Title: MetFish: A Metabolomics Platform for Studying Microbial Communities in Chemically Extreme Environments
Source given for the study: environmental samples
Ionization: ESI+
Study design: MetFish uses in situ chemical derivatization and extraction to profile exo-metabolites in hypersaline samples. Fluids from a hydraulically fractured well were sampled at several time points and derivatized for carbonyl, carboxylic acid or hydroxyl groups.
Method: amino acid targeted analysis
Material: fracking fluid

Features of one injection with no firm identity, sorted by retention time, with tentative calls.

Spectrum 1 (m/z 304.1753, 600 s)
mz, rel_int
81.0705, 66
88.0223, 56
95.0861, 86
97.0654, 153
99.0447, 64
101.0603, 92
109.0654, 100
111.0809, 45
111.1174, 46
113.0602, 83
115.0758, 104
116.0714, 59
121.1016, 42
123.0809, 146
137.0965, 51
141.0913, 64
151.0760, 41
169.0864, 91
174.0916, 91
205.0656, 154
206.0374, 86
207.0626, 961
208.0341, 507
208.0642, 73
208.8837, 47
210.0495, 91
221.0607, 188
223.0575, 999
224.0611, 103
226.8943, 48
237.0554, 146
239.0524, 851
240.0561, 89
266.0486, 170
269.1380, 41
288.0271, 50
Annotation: By mass alone: 123.0809 C8H11O+, 116.0714 C5H10NO2+, 115.0758 C6H11O2+, 113.0602 C6H9O2+, 109.0654 C7H9O+, 101.0603 C5H9O2+, 99.0447 C5H7O2+, 97.0654 C6H9O+, 95.0861 C7H11+, 81.0705 C6H9+.

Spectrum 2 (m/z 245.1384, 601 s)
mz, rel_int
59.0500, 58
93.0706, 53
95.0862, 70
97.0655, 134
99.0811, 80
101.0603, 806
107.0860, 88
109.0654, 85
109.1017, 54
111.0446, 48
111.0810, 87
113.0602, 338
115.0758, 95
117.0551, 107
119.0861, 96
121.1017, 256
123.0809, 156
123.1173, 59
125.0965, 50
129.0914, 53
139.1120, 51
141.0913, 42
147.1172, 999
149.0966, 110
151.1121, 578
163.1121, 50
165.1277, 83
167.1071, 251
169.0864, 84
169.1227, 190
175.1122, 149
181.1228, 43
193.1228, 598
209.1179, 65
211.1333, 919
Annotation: Ion formula probably C12H21O5+. (p = 0.81).
Fragment ions: 59.0500: C3H7O+ (C9H14O4 lost); 93.0706: C7H9+ (C5H12O5 lost); 95.0862: C7H11+ (C5H10O5 lost); 97.0655: C6H9O+ (C6H12O4 lost); 99.0811: C6H11O+ (C6H10O4 lost); 101.0603: C5H9O2+ (C7H12O3 lost); 107.0860: C8H11+ (C4H10O5 lost); 109.0654: C7H9O+ (C5H12O4 lost); 109.1017: C8H13+ (C4H8O5 lost); 111.0446: C6H7O2+ (C6H14O3 lost); 111.0810: C7H11O+ (C5H10O4 lost); 113.0602: C6H9O2+ (C6H12O3 lost); 115.0758: C6H11O2+ (C6H10O3 lost); 117.0551: C5H9O3+ (C7H12O2 lost); 119.0861: C9H11+ (C3H10O5 lost); 121.1017: C9H13+ (C3H8O5 lost); 123.0809: C8H11O+ (C4H10O4 lost); 123.1173: C9H15+ (C3H6O5 lost); 125.0965: C8H13O+ (C4H8O4 lost); 129.0914: C7H13O2+ (C5H8O3 lost); 139.1120: C9H15O+ (C3H6O4 lost); 141.0913: C8H13O2+ (C4H8O3 lost); 147.1172: C11H15+ (CH6O5 lost); 149.0966: C10H13O+ (C2H8O4 lost); 151.1121: C10H15O+ (C2H6O4 lost); 163.1121: C11H15O+ (CH6O4 lost); 165.1277: C11H17O+ (CH4O4 lost); 167.1071: C10H15O2+ (C2H6O3 lost); 169.0864: C9H13O3+ (C3H8O2 lost); 169.1227: C10H17O2+ (C2H4O3 lost); 181.1228: C11H17O2+ (CH2O2 + H2O lost); 209.1179: C12H17O3+ (2 H2O lost)

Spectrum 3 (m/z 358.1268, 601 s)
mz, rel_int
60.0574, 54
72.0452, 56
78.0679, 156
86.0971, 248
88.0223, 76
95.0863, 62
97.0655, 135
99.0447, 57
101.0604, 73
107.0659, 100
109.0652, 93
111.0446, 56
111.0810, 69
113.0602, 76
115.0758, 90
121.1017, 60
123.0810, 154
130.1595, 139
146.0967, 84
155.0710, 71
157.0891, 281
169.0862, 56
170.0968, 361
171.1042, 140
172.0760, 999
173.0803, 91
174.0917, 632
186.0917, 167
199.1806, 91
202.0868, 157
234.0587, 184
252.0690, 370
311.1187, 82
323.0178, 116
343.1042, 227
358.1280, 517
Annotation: By mass alone: 155.0710 C8H11O3+, 146.0967 C10H12N+, 130.1595 C8H20N+, 123.0810 C8H11O+, 121.1017 C9H13+, 115.0758 C6H11O2+, 113.0602 C6H9O2+, 111.0810 C7H11O+, 111.0446 C6H7O2+, 109.0652 C7H9O+, 101.0604 C5H9O2+, 99.0447 C5H7O2+, 97.0655 C6H9O+, 95.0863 C7H11+, 86.0971 C5H12N+, 72.0452 C3H6NO+. Commonly read as 86.0971 (leucine or isoleucine immonium), though other structures fit.

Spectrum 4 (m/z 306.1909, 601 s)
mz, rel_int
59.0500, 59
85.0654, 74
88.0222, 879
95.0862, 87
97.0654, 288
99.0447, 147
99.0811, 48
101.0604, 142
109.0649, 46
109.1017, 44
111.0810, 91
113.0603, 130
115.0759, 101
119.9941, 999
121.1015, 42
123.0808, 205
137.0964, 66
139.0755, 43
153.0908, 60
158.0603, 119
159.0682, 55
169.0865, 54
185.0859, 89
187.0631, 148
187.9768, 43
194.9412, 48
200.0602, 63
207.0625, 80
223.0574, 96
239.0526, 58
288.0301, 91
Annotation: Ion formula probably C14H28NO6+. (p = 0.56).
Fragment ions: 59.0500: C3H7O+; 85.0654: C5H9O+; 95.0862: C7H11+; 97.0654: C6H9O+; 99.0447: C5H7O2+; 99.0811: C6H11O+; 101.0604: C5H9O2+; 109.0649: C7H9O+ (C7H19NO5 lost); 109.1017: C8H13+ (C6H15NO6 lost); 111.0810: C7H11O+ (C7H17NO5 lost); 113.0603: C6H9O2+ (C8H19NO4 lost); 115.0759: C6H11O2+ (C8H17NO4 lost); 119.9941: C2H2NO5+ (C12H26O lost); 121.1015: C9H13+ (C5H15NO6 lost); 123.0808: C8H11O+ (C6H17NO5 lost); 137.0964: C9H13O+ (C5H15NO5 lost); 139.0755: C8H11O2+ (C6H17NO4 lost); 153.0908: C9H13O2+ (C5H15NO4 lost); 158.0603: C10H8NO+ (C4H20O5 lost)

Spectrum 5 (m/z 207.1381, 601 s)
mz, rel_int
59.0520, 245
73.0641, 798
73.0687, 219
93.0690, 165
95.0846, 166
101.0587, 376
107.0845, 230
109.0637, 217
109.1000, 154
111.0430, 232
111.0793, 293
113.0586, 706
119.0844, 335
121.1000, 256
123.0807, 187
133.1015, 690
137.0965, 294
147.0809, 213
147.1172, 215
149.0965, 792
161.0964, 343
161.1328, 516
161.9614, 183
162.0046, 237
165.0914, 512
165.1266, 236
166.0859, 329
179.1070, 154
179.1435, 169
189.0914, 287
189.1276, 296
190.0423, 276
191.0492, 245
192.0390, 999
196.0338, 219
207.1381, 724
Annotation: The ion is C13H19O2+.

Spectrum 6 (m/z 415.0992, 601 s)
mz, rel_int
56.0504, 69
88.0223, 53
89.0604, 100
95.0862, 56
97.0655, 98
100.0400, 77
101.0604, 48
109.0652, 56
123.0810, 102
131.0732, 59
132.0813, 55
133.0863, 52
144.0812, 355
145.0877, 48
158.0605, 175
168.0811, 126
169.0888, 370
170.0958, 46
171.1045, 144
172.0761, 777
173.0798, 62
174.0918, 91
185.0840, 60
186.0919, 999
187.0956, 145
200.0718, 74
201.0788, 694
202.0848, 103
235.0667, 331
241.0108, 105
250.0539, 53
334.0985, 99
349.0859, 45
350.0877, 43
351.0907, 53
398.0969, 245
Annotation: By mass alone: 144.0812 C10H10N+, 133.0863 C6H13O3+, 132.0813 C9H10N+, 123.0810 C8H11O+, 109.0652 C7H9O+, 100.0400 C4H6NO2+, 97.0655 C6H9O+, 95.0862 C7H11+, 89.0604 C4H9O2+, 56.0504 C3H6N+. Ranked ion formulas (unconfirmed): C17H23N2O6S2+, score 0.16.

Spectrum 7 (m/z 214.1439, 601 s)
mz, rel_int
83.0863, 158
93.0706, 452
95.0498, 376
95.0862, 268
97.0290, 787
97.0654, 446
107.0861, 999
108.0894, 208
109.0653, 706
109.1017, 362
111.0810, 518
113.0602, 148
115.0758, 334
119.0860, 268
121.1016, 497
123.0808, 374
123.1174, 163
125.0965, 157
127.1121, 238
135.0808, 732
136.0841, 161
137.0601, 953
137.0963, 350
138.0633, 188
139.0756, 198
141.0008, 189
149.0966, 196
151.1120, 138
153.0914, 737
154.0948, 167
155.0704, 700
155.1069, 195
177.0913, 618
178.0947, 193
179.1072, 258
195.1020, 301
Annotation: Ion formula probably C11H20NO3+. (p = 0.88).
Structure candidates for C11H16O3 [M+NH4]+, most likely first: Loliolide, CC1(C)CC(O)CC2(C)OC(=O)C=C12: 0.17; not listed: 0.83
Fragment ions: 83.0863: C6H11+ (C5H9NO3 lost); 93.0706: C7H9+ (C4H11NO3 lost); 95.0498: C6H7O+ (C5H13NO2 lost); 95.0862: C7H11+ (C4H9NO3 lost); 97.0290: C5H5O2+ (C6H15NO lost); 97.0654: C6H9O+ (C5H11NO2 lost); 107.0861: C8H11+ (C3H9NO3 lost); 109.0653: C7H9O+ (C4H11NO2 lost); 109.1017: C8H13+ (C3H7NO3 lost); 111.0810: C7H11O+ (C4H9NO2 lost); 113.0602: C6H9O2+ (C5H11NO lost); 115.0758: C6H11O2+ (C5H9NO lost); 119.0860: C9H11+ (C2H9NO3 lost); 121.1016: C9H13+ (C2H7NO3 lost); 123.0808: C8H11O+ (C3H9NO2 lost); 123.1174: C9H15+ (C2H5NO3 lost); 125.0965: C8H13O+ (C3H7NO2 lost); 127.1121: C8H15O+ (C3H5NO2 lost); 135.0808: C9H11O+ (C2H9NO2 lost); 137.0601: C8H9O2+ (C3H11NO lost); 137.0963: C9H13O+ (C2H7NO2 lost); 139.0756: C8H11O2+ (C3H9NO lost); 149.0966: C10H13O+ (CH7NO2 lost); 151.1120: C10H15O+ (CH5NO2 lost); 153.0914: C9H13O2+ (C2H7NO lost); 155.0704: C8H11O3+ (C3H9N lost); 155.1069: C9H15O2+ (C2H5NO lost); 179.1072: C11H15O2+ (H2O + NH3 lost)

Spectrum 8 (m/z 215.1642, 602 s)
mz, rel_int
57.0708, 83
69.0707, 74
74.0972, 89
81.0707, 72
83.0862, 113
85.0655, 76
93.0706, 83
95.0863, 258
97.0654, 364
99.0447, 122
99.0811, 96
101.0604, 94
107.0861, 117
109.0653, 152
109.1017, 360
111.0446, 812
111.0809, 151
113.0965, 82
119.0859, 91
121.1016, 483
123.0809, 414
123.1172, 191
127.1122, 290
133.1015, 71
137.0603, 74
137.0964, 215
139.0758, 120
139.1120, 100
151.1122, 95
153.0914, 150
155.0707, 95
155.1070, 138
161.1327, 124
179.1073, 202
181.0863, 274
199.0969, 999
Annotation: Ion formula probably C12H23O3+. (p = 0.59).
Fragment ions: 57.0708: C4H9+ (C8H14O3 lost); 69.0707: C5H9+ (C7H14O3 lost); 81.0707: C6H9+ (C6H14O3 lost); 83.0862: C6H11+ (C6H12O3 lost); 85.0655: C5H9O+ (C7H14O2 lost); 93.0706: C7H9+ (C5H14O3 lost); 95.0863: C7H11+ (C5H12O3 lost); 97.0654: C6H9O+ (C6H14O2 lost); 99.0447: C5H7O2+ (C7H16O lost); 99.0811: C6H11O+ (C6H12O2 lost); 101.0604: C5H9O2+ (C7H14O lost); 107.0861: C8H11+ (C4H12O3 lost); 109.0653: C7H9O+ (C5H14O2 lost); 109.1017: C8H13+ (C4H10O3 lost); 111.0446: C6H7O2+ (C6H16O lost); 111.0809: C7H11O+ (C5H12O2 lost); 113.0965: C7H13O+ (C5H10O2 lost); 119.0859: C9H11+ (C3H12O3 lost); 121.1016: C9H13+ (C3H10O3 lost); 123.1172: C9H15+ (C3H8O3 lost); 127.1122: C8H15O+ (C4H8O2 lost); 133.1015: C10H13+ (C2H10O3 lost); 137.0964: C9H13O+ (C3H10O2 lost); 139.1120: C9H15O+ (C3H8O2 lost); 151.1122: C10H15O+ (C2H8O2 lost); 153.0914: C9H13O2+ (C3H10O lost); 155.1070: C9H15O2+ (C3H8O lost); 161.1327: C12H17+ (3 H2O lost)
